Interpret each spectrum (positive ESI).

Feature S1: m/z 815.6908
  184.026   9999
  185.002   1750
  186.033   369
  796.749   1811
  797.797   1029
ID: Ion formula probably C47H94N2O6P+. What was isolated is the M+2 isotope of that ion. tR 1409 s.

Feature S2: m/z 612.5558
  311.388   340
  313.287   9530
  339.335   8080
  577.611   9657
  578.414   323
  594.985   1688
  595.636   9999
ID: The ion is C37H74NO5+. A better scan would help confirm this. Much of the strong signal is not assigned to this ion. tR 1413 s.

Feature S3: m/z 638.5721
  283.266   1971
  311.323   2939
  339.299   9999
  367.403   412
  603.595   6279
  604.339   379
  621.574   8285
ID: Ion formula probably C39H76NO5+. A better scan would help confirm this. Much of the strong signal is not assigned to this ion. tR 1417 s.

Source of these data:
Organism or sample type: Homo sapiens
MS platform: LTQ Orbitrap Velos
Method: positive ion mode lipidomics, LC-MS/MS
Time: 72 h
Strain: Huh7 cell line
Treatment: vehicle (DMSO)
Material: cultured cells (lipid extract)
Data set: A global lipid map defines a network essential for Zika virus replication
Tags: lipidomics, Zika virus
Repository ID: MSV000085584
